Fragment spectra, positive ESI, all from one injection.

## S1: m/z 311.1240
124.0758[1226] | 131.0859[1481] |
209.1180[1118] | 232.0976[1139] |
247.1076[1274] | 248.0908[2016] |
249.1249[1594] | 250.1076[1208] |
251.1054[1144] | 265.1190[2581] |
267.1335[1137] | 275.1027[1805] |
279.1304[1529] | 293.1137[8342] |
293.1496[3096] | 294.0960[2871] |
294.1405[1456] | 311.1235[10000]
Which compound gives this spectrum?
C14H19N2O6+; most likely C14H18N2O6 as [M+H]+. No structure assigned. RT = 2.1 min.
Peaks: 124.0758 C7H10NO+ | 131.0859 C10H11+ | 209.1180 C12H17O3+ | 232.0976 C13H14NO3+ loss of CH5NO3 | 247.1076 C13H15N2O3+ loss of CH2O2 + H2O | 250.1076 C13H16NO4+ loss of CH3NO2 | 265.1190 C13H17N2O4+ loss of CH2O2 | 267.1335 C13H19N2O4+ loss of CO2 | 275.1027 C14H15N2O4+ loss of 2 H2O | 293.1137 C14H17N2O5+ loss of H2O | 311.1235 precursor

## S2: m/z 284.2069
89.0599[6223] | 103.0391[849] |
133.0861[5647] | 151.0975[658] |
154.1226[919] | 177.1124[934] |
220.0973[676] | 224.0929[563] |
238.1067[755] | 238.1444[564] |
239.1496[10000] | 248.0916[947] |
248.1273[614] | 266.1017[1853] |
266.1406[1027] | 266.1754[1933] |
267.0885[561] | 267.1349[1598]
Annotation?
C12H30NO6+; most likely C12H26O6 as [M+NH4]+. No structure assigned. Likely class: Organooxygen compounds. RT = 2.1 min.
Candidates for C12H26O6 [M+NH4]+, with the chance of each: 0.41 3,6,9,12,15-Pentaoxaheptadecan-1-ol, CCOCCOCCOCCOCCOCCO | 0.59 none of these
Peaks: 89.0599 C4H9O2+ | 103.0391 C4H7O3+ | 133.0861 C6H13O3+ | 151.0975 C6H15O4+ | 154.1226 C9H16NO+ | 239.1496 C10H23O6+ loss of C2H7N

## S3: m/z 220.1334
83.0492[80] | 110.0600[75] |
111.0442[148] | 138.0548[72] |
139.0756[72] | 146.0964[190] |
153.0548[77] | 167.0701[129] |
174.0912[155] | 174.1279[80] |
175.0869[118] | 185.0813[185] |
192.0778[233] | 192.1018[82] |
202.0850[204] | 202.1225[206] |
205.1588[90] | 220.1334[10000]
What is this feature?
C13H18NO2+; most likely C13H17NO2 as [M+H]+. No structure assigned. RT = 2.1 min.
Peaks: 83.0492 C5H7O+ | 110.0600 C6H8NO+ | 111.0442 C6H7O2+ | 138.0548 C7H8NO2+ loss of C6H10 | 139.0756 C8H11O2+ loss of C5H7N | 146.0964 C10H12N+ loss of C3H6O2 | 174.0912 C11H12NO+ loss of C2H6O | 174.1279 C12H16N+ loss of CH2O2 | 192.1018 C11H14NO2+ loss of C2H4 | 202.1225 C13H16NO+ loss of H2O | 220.1334 precursor

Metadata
Source given for the study: Ocean Environmental Samples
Mass spectrometer: Q Exactive
Method: Q Exactive LC-MS
Project: 220420 PlumesBlooms EnvMetabOrbi
Accession: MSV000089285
